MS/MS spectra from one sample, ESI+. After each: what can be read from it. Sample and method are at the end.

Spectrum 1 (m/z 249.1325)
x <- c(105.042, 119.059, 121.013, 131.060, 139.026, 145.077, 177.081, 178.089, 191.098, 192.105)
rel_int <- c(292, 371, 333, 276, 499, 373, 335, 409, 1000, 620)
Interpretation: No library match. Formula: undetermined. Low-mass fragments fit 131.060 C8H7N2+. RT = 221 s

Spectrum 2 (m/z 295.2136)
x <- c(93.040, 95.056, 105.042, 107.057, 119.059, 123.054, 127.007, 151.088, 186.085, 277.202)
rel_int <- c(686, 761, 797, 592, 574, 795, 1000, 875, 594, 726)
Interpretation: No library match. Formula: undetermined. Precursor loses H2O to 277.202. RT = 229 s

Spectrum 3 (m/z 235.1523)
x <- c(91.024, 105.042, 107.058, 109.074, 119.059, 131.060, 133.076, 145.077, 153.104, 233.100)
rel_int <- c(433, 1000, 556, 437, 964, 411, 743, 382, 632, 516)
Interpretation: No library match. Formula: undetermined. RT = 223 s

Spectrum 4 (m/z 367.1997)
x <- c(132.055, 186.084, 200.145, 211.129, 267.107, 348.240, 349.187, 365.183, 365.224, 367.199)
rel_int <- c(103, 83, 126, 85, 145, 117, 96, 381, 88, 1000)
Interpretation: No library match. Formula: undetermined. Precursor loses H2O to 349.187. Low-mass fragments fit 132.055 C7H6N3+. RT = 235 s

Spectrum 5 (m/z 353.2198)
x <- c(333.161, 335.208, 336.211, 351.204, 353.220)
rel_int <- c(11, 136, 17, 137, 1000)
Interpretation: Best ion formula, uncertain: C20H30N2NaO2+. This scan alone may not settle the call. RT = 244 s

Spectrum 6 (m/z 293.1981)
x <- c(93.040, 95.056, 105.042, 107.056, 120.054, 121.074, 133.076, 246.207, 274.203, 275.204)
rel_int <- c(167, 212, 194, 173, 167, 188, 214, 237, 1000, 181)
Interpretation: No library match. Formula: undetermined. Low-mass fragments fit 133.076 C8H9N2+. RT = 217 s

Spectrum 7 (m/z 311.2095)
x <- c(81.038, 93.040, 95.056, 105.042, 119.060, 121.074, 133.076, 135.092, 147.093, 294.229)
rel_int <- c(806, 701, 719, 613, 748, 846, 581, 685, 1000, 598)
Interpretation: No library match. Formula: undetermined. Low-mass fragments fit 135.092 C8H11N2+, 133.076 C8H9N2+, 119.060 C7H7N2+. RT = 236 s

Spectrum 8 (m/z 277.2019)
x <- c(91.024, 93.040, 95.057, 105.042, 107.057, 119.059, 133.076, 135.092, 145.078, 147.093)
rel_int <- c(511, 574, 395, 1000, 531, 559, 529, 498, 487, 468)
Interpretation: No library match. Formula: undetermined. Low-mass fragments fit 135.092 C8H11N2+, 133.076 C8H9N2+. RT = 245 s

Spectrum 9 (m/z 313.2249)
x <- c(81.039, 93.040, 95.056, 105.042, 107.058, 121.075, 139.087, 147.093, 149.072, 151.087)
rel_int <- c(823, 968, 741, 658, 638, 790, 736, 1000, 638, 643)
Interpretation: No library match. Formula: undetermined. RT = 238 s

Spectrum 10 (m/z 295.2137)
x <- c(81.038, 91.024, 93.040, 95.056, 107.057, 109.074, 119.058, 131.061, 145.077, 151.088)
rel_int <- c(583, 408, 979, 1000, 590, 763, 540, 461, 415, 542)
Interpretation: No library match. Formula: undetermined. Low-mass fragments fit 131.061 C8H7N2+. RT = 232 s

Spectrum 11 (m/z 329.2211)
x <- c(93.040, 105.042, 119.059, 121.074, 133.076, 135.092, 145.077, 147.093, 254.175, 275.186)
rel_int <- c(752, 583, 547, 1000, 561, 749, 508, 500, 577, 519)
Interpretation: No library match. Formula: undetermined. Low-mass fragments fit 135.092 C8H11N2+, 133.076 C8H9N2+. RT = 225 s

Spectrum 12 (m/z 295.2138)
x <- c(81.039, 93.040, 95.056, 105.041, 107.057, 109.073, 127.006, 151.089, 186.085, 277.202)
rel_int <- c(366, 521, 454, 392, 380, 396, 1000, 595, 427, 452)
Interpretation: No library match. Formula: undetermined. Precursor loses H2O to 277.202. RT = 230 s

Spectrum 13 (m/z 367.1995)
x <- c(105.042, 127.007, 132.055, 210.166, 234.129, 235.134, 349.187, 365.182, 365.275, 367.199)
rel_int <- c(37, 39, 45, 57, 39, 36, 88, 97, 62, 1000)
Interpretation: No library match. Formula: undetermined. Precursor loses H2O to 349.187. Low-mass fragments fit 132.055 C7H6N3+. RT = 233 s

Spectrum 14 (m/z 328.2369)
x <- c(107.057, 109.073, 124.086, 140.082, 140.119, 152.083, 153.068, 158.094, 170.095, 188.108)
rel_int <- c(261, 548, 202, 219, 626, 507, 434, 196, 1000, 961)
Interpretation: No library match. Formula: undetermined. RT = 219 s

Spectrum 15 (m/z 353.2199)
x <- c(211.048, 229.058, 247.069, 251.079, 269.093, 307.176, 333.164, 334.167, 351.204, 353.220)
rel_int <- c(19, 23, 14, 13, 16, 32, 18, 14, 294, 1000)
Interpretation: Best ion formula, uncertain: C20H30N2NaO2+. This scan alone may not settle the call. RT = 230 s

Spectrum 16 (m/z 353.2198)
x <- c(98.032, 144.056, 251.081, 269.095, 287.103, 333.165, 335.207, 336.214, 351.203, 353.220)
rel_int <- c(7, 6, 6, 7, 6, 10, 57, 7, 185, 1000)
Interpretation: Best ion formula, uncertain: C20H30N2NaO2+. This scan alone may not settle the call. RT = 242 s

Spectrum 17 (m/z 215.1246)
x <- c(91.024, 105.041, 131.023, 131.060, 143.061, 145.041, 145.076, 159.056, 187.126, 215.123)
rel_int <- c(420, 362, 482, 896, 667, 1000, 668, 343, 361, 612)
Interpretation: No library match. Formula: undetermined. RT = 241 s

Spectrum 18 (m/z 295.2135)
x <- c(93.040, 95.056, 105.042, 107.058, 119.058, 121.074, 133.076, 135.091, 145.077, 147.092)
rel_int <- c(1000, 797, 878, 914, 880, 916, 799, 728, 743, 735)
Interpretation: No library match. Formula: undetermined. Low-mass fragments fit 135.091 C8H11N2+, 133.076 C8H9N2+. RT = 243 s

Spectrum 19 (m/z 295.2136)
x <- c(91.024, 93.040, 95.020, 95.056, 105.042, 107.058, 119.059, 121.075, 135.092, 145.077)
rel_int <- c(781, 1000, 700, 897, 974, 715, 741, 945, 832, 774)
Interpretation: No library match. Formula: undetermined. Low-mass fragments fit 135.092 C8H11N2+. RT = 245 s

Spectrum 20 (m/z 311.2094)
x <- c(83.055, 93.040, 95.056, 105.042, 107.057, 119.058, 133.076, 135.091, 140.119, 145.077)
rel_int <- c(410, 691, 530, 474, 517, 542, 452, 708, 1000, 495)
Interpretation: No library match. Formula: undetermined. Low-mass fragments fit 135.091 C8H11N2+, 133.076 C8H9N2+. RT = 226 s

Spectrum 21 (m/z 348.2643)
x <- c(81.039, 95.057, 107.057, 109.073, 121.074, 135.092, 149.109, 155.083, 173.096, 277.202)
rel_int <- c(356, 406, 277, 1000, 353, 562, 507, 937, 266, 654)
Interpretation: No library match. Formula: undetermined. Low-mass fragments fit 135.092 C8H11N2+. RT = 231 s

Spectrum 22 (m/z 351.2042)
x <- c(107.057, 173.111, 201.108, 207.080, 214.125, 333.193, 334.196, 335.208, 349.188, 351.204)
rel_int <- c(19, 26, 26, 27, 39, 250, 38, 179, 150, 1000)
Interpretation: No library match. Ranked ion formulas (unconfirmed): C17H27N4O4+ (score 0.26, explains 57%). Precursor loses H2O to 333.193. RT = 217 s

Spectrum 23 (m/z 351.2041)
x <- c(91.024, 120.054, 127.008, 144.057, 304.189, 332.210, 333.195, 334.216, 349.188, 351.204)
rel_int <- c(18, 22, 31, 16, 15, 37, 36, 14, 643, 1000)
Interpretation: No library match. Ranked ion formulas (unconfirmed): C17H27N4O4+ (score 0.12, explains 49%). RT = 234 s

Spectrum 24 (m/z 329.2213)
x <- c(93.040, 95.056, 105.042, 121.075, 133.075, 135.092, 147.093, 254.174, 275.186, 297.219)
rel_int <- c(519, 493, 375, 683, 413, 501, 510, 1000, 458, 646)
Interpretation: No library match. Formula: undetermined. Low-mass fragments fit 135.092 C8H11N2+, 133.075 C8H9N2+. RT = 223 s

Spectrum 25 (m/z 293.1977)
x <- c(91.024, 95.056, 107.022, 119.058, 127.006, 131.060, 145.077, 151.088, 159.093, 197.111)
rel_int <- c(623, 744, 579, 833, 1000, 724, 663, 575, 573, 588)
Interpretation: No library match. Formula: undetermined. Low-mass fragments fit 131.060 C8H7N2+. RT = 235 s

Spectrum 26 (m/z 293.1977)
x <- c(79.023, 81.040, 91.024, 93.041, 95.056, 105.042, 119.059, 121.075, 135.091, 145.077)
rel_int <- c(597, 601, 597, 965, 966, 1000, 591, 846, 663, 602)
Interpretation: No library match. Formula: undetermined. Low-mass fragments fit 135.091 C8H11N2+. RT = 227 s

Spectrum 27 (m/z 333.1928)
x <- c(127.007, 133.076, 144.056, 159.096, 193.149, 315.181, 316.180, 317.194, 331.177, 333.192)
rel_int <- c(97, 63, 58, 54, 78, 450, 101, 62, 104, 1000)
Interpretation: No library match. Ranked ion formulas (unconfirmed): C17H25N4O3+ (score 0.31, explains 37%). Precursor loses H2O to 315.181. Low-mass fragments fit 133.076 C8H9N2+. RT = 245 s

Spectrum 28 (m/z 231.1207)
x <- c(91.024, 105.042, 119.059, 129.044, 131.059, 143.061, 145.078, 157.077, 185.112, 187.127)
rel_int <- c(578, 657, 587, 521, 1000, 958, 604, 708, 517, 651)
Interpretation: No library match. Formula: undetermined. RT = 236 s

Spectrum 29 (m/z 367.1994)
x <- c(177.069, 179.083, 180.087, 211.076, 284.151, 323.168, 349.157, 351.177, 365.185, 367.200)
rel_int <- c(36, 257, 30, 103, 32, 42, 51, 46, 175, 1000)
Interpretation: Best ion formula, uncertain: C20H28N2NaO3+. This scan alone may not settle the call. Confidence 0.89. RT = 217 s.
Assigned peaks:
  367.200 = precursor
  211.076 = C14H11O2+

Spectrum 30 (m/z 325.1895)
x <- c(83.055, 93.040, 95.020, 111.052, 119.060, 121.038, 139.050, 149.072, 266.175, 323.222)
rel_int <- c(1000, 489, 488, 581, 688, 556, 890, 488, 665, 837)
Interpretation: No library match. Formula: undetermined. Low-mass fragments fit 139.050 C6H7N2O2+, 119.060 C7H7N2+. RT = 216 s

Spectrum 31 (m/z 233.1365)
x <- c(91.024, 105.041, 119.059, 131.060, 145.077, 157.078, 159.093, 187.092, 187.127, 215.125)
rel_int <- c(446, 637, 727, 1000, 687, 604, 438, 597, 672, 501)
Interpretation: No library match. Formula: undetermined. Precursor loses H2O to 215.125. RT = 243 s

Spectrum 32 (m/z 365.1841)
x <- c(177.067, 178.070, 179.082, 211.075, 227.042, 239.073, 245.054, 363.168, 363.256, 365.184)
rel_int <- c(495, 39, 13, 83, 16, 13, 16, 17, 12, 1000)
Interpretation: Best ion formula, uncertain: C20H26N2NaO3+. Confidence 0.62. RT = 215 s.
Assigned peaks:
  365.184 = precursor
  211.075 = C14H11O2+

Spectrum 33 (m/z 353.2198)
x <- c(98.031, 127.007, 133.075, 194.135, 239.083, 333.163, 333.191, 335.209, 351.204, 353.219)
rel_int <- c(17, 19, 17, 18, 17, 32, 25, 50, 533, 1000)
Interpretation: Best ion formula, uncertain: C20H30N2NaO2+. This scan alone may not settle the call. RT = 238 s

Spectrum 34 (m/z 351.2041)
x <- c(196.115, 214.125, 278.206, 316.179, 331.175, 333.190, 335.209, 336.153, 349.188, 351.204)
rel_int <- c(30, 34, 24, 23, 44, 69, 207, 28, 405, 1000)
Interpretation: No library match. Ranked ion formulas (unconfirmed): C17H27N4O4+ (score 0.21, explains 51%). RT = 219 s

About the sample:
Organism or sample type: Bondarzewia occidentalis
Acquired on: impact HD
Extract: methanol
Material: mushroom fruiting body tissue
Setting: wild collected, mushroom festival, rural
Dataset: Mount Pisgah Mushrooms 2019 Samples
